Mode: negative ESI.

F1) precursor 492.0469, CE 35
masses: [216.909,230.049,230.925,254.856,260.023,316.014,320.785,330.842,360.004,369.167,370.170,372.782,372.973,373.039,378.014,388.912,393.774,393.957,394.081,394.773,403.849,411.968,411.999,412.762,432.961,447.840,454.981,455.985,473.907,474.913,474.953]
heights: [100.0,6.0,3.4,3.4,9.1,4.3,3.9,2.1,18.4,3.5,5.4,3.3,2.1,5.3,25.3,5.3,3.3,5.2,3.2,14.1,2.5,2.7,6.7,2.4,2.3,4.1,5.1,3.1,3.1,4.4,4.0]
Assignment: Likely inorganic or metal-containing ion.

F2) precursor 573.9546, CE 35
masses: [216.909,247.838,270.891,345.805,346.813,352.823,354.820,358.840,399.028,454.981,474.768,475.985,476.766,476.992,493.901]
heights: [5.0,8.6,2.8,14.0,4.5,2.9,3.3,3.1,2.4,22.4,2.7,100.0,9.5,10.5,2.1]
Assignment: Likely inorganic or metal-containing ion.

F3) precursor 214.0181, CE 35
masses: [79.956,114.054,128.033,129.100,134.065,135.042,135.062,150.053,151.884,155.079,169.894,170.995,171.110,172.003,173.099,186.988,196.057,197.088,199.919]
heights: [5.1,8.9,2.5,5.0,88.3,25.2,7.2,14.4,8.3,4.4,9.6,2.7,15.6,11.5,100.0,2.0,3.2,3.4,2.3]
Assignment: Best ion formula, uncertain: C8H8NO4S-. This spectrum alone may not be enough to confirm it. Some main peaks are unassigned, so the spectrum may be mixed.

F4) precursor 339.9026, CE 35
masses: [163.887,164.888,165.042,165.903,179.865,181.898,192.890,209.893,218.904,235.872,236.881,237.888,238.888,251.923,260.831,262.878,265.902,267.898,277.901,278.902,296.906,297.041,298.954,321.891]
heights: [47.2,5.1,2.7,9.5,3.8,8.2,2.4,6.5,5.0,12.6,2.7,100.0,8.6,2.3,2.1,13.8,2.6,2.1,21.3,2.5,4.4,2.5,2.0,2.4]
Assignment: Likely inorganic or metal-containing ion.

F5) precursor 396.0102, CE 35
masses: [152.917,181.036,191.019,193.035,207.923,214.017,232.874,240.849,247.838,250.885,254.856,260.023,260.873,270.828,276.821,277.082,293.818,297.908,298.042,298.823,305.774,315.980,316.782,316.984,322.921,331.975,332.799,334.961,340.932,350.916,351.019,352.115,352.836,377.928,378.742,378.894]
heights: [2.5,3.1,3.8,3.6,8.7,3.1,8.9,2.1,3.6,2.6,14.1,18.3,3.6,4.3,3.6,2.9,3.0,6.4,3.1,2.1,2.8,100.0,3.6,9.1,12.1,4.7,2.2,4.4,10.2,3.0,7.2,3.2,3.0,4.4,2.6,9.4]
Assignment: Likely inorganic or metal-containing ion.

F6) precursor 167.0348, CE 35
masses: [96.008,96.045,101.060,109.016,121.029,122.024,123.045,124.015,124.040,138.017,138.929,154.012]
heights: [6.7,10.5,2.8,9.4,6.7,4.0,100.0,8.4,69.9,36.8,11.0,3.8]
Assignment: Losses from the precursor: CO2 to 123.045. The ion is C8H7O4-. Some main peaks are unassigned, so the spectrum may be mixed.

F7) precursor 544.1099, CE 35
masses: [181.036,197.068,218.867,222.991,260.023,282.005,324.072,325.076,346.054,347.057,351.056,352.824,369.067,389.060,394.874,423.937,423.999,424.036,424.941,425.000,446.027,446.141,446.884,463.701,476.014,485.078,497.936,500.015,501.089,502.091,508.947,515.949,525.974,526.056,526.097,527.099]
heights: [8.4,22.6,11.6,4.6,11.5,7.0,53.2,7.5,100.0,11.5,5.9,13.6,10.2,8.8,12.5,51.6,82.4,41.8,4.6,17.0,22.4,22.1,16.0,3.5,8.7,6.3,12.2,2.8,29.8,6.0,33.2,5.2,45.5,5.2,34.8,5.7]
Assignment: Likely inorganic or metal-containing ion. A better scan would help confirm this.

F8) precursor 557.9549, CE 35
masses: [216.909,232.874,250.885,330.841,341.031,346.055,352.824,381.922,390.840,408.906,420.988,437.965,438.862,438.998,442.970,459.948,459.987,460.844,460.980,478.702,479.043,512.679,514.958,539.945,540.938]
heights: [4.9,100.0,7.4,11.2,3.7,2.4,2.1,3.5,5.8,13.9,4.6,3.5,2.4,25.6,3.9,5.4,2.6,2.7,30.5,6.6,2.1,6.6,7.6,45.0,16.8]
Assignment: Likely inorganic or metal-containing ion.

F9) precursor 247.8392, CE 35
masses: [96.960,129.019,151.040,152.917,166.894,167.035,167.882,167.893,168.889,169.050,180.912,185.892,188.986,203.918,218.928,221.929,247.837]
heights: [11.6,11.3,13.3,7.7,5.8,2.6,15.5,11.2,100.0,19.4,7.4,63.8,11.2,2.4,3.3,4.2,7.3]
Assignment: Likely inorganic or metal-containing ion.

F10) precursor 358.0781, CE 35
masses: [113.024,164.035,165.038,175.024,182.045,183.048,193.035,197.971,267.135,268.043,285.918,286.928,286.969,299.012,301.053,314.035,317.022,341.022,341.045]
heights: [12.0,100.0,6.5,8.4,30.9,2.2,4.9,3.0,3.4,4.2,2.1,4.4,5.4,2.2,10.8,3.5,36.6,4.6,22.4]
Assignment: Losses from the precursor: C6H8O6 to 182.045. Assigned ions: 193.035 C6H9O7-, 182.045 C8H8NO4-, 175.024 C6H7O6-, 164.035 C8H6NO3-, 113.024 C5H5O3-. Best ion formula, uncertain: C14H16NO10-.

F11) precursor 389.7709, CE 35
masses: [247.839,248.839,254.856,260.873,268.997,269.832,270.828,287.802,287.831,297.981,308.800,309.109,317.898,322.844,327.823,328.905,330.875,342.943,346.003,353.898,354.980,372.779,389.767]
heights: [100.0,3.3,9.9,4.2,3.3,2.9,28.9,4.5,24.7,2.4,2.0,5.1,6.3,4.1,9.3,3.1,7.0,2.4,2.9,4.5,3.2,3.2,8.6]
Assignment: Likely inorganic or metal-containing ion.

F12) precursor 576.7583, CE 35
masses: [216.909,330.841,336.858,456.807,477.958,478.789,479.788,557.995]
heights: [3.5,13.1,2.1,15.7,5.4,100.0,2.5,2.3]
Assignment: Likely inorganic or metal-containing ion.

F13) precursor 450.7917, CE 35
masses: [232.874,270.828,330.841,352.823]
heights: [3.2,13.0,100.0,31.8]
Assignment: Likely inorganic or metal-containing ion.

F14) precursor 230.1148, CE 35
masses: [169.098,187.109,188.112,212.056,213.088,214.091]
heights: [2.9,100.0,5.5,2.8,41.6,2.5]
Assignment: Losses from the precursor: NH3 to 213.088, HNCO to 187.109. Tentatively N-acetylhomocitrulline, CC(=O)NC(CCCCNC(N)=O)C(=O)O (C9H17N3O4, [M-H]-). Likely class: Carboxylic acids and derivatives.
Chance of each structure for C9H17N3O4 [M-H]-: 69% N-acetylhomocitrulline, CC(=O)NC(CCCCNC(N)=O)C(=O)O | 31% something else

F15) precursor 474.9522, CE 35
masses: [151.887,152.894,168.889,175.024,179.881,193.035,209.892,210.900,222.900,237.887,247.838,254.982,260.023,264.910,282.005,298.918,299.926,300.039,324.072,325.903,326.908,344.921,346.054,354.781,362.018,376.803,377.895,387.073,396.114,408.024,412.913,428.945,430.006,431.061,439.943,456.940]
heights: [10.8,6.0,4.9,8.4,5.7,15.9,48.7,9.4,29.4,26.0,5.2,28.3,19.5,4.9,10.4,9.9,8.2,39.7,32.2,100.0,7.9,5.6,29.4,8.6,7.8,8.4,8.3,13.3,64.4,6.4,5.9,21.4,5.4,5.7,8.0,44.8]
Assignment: Likely inorganic or metal-containing ion.

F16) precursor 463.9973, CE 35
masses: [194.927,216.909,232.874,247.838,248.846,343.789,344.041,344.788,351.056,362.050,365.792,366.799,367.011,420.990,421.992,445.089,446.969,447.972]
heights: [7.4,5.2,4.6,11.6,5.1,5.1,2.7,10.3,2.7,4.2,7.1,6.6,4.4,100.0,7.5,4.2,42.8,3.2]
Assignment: Likely inorganic or metal-containing ion.
